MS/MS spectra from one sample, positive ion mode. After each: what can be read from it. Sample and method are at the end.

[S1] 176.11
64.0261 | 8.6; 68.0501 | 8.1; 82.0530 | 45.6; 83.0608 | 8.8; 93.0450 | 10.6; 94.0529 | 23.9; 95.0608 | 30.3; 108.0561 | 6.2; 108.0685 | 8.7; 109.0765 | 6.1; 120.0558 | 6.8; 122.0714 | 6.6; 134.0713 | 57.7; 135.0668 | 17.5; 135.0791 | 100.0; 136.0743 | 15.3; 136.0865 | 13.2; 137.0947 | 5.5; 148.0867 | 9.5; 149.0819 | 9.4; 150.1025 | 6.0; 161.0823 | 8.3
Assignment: Not annotated. tR 9.2 min.

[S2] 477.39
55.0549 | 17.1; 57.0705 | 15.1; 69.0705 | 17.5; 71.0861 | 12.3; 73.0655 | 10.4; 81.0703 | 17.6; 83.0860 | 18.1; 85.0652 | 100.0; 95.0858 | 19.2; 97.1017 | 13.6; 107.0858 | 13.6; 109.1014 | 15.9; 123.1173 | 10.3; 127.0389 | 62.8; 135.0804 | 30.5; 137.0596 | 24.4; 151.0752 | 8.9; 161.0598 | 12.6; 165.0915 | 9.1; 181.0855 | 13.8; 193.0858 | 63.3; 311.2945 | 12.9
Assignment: Low-mass fragments fit 165.0915 C10H13O2+, 135.0804 C9H11O+, 127.0389 C6H7O3+, 109.1014 C8H13+, 107.0858 C8H11+, 97.1017 C7H13+, 95.0858 C7H11+, 85.0652 C5H9O+, 83.0860 C6H11+, 81.0703 C6H9+, 71.0861 C5H11+, 69.0705 C5H9+. tR 9.2 min.

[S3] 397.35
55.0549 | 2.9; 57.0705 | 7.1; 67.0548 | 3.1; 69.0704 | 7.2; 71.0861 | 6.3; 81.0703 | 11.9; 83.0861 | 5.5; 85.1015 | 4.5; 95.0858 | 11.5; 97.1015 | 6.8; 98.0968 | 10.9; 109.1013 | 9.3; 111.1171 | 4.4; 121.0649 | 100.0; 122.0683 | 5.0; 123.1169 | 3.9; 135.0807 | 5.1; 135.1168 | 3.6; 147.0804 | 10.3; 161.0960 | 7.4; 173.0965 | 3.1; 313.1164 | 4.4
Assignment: Low-mass fragments fit 135.0807 C9H11O+, 121.0649 C8H9O+, 109.1013 C8H13+, 98.0968 C6H12N+, 97.1015 C7H13+, 95.0858 C7H11+, 83.0861 C6H11+, 81.0703 C6H9+, 71.0861 C5H11+, 69.0704 C5H9+. tR 9.2 min.

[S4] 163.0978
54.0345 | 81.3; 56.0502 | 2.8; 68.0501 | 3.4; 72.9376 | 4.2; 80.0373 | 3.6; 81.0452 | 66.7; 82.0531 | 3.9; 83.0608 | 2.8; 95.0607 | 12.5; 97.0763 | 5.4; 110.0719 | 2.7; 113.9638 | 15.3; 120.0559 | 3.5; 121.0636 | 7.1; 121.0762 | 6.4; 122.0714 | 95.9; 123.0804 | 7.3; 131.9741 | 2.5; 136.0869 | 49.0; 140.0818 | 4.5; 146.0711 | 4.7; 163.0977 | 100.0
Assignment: Low-mass fragments fit 136.0869 C7H10N3+, 123.0804 C8H11O+, 122.0714 C6H8N3+, 121.0762 C7H9N2+, 95.0607 C5H7N2+, 81.0452 C4H5N2+. tR 9.2 min.

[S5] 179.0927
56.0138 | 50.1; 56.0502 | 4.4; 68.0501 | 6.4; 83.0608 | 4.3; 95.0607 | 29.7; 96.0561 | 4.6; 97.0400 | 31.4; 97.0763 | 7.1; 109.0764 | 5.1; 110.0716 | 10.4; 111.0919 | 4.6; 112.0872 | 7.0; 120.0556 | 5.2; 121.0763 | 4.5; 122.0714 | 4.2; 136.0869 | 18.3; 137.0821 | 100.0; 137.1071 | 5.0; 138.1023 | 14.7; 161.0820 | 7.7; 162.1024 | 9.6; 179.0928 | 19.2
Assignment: Low-mass fragments fit 161.0820 C8H9N4+, 137.0821 C6H9N4+, 136.0869 C7H10N3+, 120.0556 C6H6N3+, 112.0872 C5H10N3+, 110.0716 C5H8N3+, 109.0764 C6H9N2+, 97.0763 C5H9N2+, 97.0400 C4H5N2O+, 95.0607 C5H7N2+, 68.0501 C4H6N+. tR 9.2 min.

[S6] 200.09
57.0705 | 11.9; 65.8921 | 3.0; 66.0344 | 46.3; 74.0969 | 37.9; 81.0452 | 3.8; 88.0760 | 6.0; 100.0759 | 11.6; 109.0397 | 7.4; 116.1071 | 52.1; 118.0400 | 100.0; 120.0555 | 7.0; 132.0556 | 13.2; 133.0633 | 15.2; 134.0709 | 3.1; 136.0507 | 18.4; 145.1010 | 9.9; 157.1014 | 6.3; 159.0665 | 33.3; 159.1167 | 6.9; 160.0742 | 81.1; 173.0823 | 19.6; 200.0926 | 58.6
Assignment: Low-mass fragments fit 132.0556 C7H6N3+, 120.0555 C6H6N3+, 118.0400 C6H4N3+, 116.1071 C6H14NO+, 100.0759 C5H10NO+, 88.0760 C4H10NO+, 74.0969 C4H12N+. tR 9.2 min.

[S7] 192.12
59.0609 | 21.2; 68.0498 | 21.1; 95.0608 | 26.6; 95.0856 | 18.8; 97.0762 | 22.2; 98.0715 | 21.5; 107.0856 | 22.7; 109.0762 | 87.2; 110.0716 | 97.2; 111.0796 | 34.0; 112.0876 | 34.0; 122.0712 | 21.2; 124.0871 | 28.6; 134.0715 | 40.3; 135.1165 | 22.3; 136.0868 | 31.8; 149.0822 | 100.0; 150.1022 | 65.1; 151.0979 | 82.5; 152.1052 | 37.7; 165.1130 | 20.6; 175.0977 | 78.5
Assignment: No annotation. tR 9.3 min.

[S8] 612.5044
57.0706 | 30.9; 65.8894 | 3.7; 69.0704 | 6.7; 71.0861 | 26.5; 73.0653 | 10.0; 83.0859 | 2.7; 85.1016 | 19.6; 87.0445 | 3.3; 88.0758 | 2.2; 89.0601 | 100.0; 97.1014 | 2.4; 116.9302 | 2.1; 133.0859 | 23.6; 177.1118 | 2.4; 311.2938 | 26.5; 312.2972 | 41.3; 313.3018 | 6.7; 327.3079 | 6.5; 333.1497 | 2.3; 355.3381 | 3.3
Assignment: Low-mass fragments fit 89.0601 C4H9O2+, 85.1016 C6H13+, 73.0653 C4H9O+, 71.0861 C5H11+, 69.0704 C5H9+. tR 9.3 min.

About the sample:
Sample origin: Euphorbiaceae
Mass spectrometer: Q-Exactive Plus
Preparation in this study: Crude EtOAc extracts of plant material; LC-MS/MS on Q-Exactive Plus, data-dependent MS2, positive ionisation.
Setting: New Caledonia
Material: plant crude extract
Method: Q-Exactive Plus, ddMS2, positive mode
Extract: ethyl acetate
Data set: New Caledonian Euphorbiaceae part2
